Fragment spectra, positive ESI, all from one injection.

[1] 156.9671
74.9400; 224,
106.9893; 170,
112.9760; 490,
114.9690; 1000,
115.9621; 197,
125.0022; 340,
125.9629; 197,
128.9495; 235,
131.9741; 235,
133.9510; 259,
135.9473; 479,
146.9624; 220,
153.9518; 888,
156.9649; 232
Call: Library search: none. No confident formula. Neutral losses: CO2 to 112.9760. RT = 667 s

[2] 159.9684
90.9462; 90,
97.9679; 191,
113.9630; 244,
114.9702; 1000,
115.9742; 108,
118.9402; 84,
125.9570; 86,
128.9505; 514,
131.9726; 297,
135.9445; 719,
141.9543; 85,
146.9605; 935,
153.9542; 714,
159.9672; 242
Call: Likely inorganic or metal-containing ion. RT = 677 s

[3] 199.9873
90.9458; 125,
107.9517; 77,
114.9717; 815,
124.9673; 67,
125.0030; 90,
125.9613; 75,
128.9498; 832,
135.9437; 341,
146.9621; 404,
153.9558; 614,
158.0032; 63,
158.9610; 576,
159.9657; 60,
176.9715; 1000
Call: Likely inorganic or metal-containing ion. RT = 678 s

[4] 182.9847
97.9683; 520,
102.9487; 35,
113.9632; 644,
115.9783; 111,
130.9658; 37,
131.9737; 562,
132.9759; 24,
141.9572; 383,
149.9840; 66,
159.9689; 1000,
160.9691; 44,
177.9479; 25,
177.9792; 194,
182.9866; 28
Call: Likely inorganic or metal-containing ion. RT = 679 s

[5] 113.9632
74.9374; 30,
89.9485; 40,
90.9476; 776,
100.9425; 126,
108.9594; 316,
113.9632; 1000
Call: Likely iron adduct ion: FeC2H4NO+. A better scan would help confirm this. RT = 680 s

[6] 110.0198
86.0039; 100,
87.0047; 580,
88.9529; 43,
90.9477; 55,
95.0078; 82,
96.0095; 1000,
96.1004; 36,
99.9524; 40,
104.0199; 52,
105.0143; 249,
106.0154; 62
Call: Likely magnesium adduct ion: MgC2H4N3O+. A better scan would help confirm this. RT = 682 s

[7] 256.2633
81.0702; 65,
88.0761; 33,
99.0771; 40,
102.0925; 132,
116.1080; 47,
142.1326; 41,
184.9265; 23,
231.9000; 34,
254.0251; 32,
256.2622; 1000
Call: Ion formula probably C16H34NO+. RT = 735 s

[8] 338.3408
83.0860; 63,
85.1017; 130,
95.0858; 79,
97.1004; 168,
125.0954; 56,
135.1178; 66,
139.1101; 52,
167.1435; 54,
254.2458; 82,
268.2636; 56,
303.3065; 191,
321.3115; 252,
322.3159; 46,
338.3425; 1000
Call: Ion formula C22H44NO+; adduct and structure open. RT = 760 s

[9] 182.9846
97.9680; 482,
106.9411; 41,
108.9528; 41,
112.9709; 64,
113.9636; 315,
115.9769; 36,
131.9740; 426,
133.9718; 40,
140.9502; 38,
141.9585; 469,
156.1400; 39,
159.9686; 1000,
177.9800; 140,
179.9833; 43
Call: Likely inorganic or metal-containing ion. RT = 778 s

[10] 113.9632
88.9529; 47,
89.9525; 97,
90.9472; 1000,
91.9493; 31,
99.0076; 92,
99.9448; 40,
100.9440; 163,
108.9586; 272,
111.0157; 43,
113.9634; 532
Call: Likely inorganic or metal-containing ion. RT = 781 s

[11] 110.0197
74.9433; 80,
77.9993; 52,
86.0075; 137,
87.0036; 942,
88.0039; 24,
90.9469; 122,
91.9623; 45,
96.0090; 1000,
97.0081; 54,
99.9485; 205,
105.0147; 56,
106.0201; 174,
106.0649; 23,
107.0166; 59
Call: Likely magnesium adduct ion: MgC2H4N3O+. A better scan would help confirm this. RT = 781 s

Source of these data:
Source: Homo sapiens
Instrument: maXis
Material: feces (swab extract)
Extract: 90% ethanol-water
Study: AMG Veg 500 09222016
MassIVE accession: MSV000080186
